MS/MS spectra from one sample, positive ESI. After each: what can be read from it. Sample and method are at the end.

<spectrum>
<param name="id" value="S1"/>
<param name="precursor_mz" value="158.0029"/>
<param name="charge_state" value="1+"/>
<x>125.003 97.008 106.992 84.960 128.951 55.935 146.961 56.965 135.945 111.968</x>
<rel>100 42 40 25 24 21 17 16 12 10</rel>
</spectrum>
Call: No confident match or formula. RT 98 s.

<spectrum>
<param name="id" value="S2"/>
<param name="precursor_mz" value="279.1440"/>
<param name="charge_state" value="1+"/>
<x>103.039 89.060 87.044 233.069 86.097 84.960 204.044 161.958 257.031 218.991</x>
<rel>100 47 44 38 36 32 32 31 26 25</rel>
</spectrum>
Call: Low-mass fragments fit 103.039 C4H7O3+, 89.060 C4H9O2+, 87.044 C4H7O2+, 86.097 C5H12N+. RT 92 s.

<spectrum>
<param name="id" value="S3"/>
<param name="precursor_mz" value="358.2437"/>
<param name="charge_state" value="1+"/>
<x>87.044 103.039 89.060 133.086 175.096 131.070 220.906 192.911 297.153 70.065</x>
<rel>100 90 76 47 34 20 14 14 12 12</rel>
<ann>"C4H7O2+" "C4H7O3+" "C4H9O2+" "" "C8H15O4+" "C6H11O3+" "" "" "" ""</ann>
</spectrum>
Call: Best ion formula, uncertain: C15H36NO8+. This spectrum alone may not be enough to confirm it. Confidence 0.53. RT 91 s.

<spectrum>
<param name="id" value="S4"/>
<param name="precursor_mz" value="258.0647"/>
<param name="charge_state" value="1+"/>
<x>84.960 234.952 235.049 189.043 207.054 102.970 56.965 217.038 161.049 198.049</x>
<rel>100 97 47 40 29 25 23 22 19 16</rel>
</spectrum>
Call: Reads as calcium adduct ion (CaC9H16NO5+). Confidence 0.54. RT 96 s.

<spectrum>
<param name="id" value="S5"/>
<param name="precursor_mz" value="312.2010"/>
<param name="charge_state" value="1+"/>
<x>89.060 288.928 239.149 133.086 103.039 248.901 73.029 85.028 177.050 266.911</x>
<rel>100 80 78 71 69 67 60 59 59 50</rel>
<ann>"C4H9O2+" "" "C10H23O6+ (loss of C3H7NO)" "" "C4H7O3+" "" "C3H5O2+" "C4H5O2+" "" ""</ann>
</spectrum>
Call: Best ion formula, uncertain: C13H30NO7+. This spectrum alone may not be enough to confirm it. Confidence 0.64. RT 98 s.

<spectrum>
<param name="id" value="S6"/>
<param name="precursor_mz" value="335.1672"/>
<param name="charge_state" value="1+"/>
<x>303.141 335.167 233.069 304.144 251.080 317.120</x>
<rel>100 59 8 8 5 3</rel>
<ann>"C12H24NaO7+ (loss of CH4O)" "C13H28NaO8+ precursor" "" "" "" ""</ann>
</spectrum>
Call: Likely formula C13H28O8 ([M+Na]+, ion C13H28NaO8+). Another ion of the same compound would help confirm this. Confidence 0.71. RT 94 s.

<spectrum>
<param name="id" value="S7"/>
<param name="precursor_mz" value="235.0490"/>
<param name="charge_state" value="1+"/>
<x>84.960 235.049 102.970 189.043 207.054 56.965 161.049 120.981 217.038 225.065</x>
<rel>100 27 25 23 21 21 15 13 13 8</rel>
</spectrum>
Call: Reads as calcium adduct ion (CaC7H15O6+). Confidence 0.77. RT 92 s.

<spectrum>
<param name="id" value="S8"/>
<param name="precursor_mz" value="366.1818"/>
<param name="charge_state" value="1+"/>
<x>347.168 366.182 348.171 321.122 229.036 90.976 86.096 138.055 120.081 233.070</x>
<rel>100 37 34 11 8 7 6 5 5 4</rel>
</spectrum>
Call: Low-mass fragments fit 138.055 C7H8NO2+, 86.096 C5H12N+. RT 97 s.

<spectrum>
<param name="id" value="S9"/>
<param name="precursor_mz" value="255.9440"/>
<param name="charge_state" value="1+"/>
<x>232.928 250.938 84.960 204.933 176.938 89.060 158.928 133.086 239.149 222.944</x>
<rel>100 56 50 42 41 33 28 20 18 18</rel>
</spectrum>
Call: Reads as inorganic or metal-containing ion. Confidence 0.80. RT 99 s.

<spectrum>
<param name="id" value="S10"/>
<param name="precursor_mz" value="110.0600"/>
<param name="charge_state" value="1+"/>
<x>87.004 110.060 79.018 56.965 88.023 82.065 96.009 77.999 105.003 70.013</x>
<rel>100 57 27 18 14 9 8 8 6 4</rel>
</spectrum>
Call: Best ion formula, uncertain: C6H8NO+. Possibly formed in the source. Some main peaks are unassigned, so the spectrum may be mixed. RT 93 s.

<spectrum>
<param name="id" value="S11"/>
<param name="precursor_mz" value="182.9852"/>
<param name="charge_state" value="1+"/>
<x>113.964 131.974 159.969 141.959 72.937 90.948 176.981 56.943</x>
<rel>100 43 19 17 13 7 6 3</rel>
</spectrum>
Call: Reads as inorganic or metal-containing ion. Confidence 0.80. RT 99 s.

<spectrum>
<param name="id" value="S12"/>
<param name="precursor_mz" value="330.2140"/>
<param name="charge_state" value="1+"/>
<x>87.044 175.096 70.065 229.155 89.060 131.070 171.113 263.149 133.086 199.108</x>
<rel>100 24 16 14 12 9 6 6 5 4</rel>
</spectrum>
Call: Low-mass fragments fit 171.113 C8H15N2O2+, 89.060 C4H9O2+, 87.044 C4H7O2+, 70.065 C4H8N+. RT 97 s.

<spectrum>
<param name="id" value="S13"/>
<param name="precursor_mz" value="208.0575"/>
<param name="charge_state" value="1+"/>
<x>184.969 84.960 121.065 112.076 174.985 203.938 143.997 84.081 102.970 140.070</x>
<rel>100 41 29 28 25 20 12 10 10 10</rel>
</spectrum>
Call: The ion is C8H11NNaO4+. Another ion of the same compound would help confirm this. Some main peaks are unassigned, so the spectrum may be mixed. RT 92 s.

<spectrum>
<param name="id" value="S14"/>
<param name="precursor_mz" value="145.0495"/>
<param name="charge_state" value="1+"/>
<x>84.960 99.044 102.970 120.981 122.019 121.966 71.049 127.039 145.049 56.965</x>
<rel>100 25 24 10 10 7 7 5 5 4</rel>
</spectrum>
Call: Best ion formula, uncertain: C6H9O4+. Some main peaks are unassigned, so the spectrum may be mixed. RT 93 s.

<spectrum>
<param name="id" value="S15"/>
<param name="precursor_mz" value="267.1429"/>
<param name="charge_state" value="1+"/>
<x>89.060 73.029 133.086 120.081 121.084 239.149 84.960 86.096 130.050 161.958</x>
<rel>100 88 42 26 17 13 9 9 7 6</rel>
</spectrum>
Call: Precursor loses CO to 239.149, C6H10O4 to 121.084. Low-mass fragments fit 130.050 C5H8NO3+, 89.060 C4H9O2+, 86.096 C5H12N+, 73.029 C3H5O2+. Tentative formulas, best first: C11H23O7+ 0.42. RT 90 s.

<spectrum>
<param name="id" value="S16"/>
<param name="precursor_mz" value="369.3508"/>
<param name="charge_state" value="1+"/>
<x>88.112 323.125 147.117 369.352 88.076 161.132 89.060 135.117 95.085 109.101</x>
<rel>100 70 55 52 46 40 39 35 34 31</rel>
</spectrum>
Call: Low-mass fragments fit 161.132 C12H17+, 147.117 C11H15+, 135.117 C10H15+, 109.101 C8H13+, 95.085 C7H11+, 89.060 C4H9O2+, 88.112 C5H14N+, 88.076 C4H10NO+. RT 82 s.

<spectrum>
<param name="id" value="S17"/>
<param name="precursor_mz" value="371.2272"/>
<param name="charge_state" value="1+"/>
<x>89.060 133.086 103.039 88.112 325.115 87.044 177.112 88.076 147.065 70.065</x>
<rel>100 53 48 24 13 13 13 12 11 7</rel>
<ann>"C4H9O2+ from *CCOCCO" "" "C4H7O3+" "" "" "C4H7O2+" "C8H17O4+ from *CCOCCOCCOCCO" "" "C6H11O4+" ""</ann>
</spectrum>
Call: Likely Octaethylene glycol, OCCOCCOCCOCCOCCOCCOCCOCCO (C16H34O9, [M+H]+). Confidence 0.81. RT 89 s.
Candidates for C16H34O9 [M+H]+, with the chance of each: Octaethylene glycol, OCCOCCOCCOCCOCCOCCOCCOCCO 81% | other 19%

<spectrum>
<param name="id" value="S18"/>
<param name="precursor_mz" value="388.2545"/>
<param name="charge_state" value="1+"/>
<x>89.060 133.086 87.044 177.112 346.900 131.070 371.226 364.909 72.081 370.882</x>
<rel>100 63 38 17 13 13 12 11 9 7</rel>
<ann>"C4H9O2+ from *CCOCCO" "" "C4H7O2+" "C8H17O4+ from *CCOCCOCCOCCO" "" "C6H11O3+" "C16H35O9+ (loss of NH3)" "" "" ""</ann>
</spectrum>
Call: Likely Octaethylene glycol, OCCOCCOCCOCCOCCOCCOCCOCCO (C16H34O9, [M+NH4]+). Confidence 0.86. RT 95 s.
Candidates for C16H34O9 [M+NH4]+, with the chance of each: Octaethylene glycol, OCCOCCOCCOCCOCCOCCOCCOCCO 86% | other 14%

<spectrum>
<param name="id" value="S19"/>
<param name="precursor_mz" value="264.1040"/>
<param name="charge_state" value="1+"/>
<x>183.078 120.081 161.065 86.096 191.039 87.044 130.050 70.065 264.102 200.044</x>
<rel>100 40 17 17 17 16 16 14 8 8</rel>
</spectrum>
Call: Low-mass fragments fit 120.081 C8H10N+, 87.044 C4H7O2+, 86.096 C5H12N+, 70.065 C4H8N+. RT 83 s.

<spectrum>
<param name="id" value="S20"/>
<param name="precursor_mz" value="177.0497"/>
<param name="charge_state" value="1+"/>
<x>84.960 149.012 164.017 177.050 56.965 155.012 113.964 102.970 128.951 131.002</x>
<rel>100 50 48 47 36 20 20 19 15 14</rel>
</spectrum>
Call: No annotation. RT 95 s.

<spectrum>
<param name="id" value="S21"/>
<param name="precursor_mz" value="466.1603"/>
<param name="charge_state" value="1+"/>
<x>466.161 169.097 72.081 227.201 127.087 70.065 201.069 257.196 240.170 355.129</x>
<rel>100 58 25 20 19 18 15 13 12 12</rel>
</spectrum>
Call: Low-mass fragments fit 169.097 C8H13N2O2+, 127.087 C6H11N2O+, 72.081 C4H10N+, 70.065 C4H8N+. RT 97 s.

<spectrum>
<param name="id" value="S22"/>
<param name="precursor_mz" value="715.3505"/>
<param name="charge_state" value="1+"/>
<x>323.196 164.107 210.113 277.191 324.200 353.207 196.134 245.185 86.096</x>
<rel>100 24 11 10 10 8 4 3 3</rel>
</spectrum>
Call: Low-mass fragments fit 164.107 C10H14NO+. RT 95 s.

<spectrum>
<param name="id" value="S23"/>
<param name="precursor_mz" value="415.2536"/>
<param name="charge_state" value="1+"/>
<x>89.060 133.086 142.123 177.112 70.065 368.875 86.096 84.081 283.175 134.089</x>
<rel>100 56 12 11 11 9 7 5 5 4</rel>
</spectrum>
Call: Low-mass fragments fit 142.123 C8H16NO+, 89.060 C4H9O2+, 86.096 C5H12N+, 84.081 C5H10N+, 70.065 C4H8N+. RT 90 s.

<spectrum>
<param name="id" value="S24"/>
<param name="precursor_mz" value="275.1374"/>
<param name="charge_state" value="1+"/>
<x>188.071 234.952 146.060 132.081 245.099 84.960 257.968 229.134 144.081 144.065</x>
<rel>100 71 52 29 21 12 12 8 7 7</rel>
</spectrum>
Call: Low-mass fragments fit 144.065 C6H10NO3+, 132.081 C9H10N+. RT 92 s.

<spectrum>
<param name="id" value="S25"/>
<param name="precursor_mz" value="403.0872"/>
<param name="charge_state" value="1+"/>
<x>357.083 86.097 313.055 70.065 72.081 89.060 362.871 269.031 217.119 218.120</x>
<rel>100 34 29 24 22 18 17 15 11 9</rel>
<ann>"C19H18ClN2OS+ (loss of CH2O2)" "C5H12N+" "C17H14ClN2S+ (loss of C3H6O3)" "C4H8N+" "C4H10N+" "" "" "" "" ""</ann>
</spectrum>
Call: Best ion formula, uncertain: C20H20ClN2O3S+. Confidence 0.59. RT 93 s.

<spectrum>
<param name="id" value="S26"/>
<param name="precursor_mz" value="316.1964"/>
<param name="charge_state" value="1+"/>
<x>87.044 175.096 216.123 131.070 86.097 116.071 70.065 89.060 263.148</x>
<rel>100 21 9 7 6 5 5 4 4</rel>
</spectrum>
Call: Low-mass fragments fit 116.071 C5H10NO2+, 87.044 C4H7O2+, 86.097 C5H12N+, 70.065 C4H8N+. RT 99 s.

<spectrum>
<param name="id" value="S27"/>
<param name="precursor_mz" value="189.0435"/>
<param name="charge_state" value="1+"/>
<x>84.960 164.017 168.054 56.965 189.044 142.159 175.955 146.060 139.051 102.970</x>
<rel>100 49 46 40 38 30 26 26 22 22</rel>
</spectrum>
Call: Reads as calcium adduct ion (CaC6H13O4+). Confidence 0.57. RT 93 s.

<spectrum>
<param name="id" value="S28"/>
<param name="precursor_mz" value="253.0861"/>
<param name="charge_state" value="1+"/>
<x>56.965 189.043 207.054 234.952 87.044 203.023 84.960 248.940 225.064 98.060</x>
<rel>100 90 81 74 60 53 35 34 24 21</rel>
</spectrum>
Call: Reads as calcium adduct ion (CaC10H17N2O3+). Confidence 0.61. RT 97 s.

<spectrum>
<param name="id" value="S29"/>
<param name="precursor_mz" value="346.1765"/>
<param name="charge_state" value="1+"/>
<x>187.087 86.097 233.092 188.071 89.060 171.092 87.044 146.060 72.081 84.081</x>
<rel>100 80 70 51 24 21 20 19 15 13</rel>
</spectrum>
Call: Tentative formulas, best first: C18H24N3O4+ 0.81. If right, neutral C18H23N3O4, [M+H]+. Under C18H24N3O4+: fragments: 233.092 C12H13N2O3+, 188.071 C11H10NO2+, 187.087 C11H11N2O+, 171.092 C11H11N2+, 146.060 C9H8NO+, 87.044 C4H7O2+, 86.097 C5H12N+, 84.081 C5H10N+, 72.081 C4H10N+. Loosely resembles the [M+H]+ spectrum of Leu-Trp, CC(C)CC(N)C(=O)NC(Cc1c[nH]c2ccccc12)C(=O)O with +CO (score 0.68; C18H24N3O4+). RT 92 s.

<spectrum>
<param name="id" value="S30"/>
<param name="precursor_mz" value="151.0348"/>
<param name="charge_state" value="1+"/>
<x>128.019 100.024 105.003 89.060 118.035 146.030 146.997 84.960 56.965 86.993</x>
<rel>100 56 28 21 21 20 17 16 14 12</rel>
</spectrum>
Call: Reads as magnesium adduct ion (MgC5H7N2O2+). This scan alone may not settle the call. Confidence 0.77. RT 92 s.

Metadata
Organism: Homo sapiens
Instrument: Q Exactive
Study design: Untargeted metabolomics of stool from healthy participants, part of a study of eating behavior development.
Material: stool
Extract: ethanol-water (9:1)
Clinical group: healthy
Method: C18 RP-UHPLC, Q Exactive, positive mode
Title: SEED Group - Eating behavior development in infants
Keywords: Metabolomics
Accession: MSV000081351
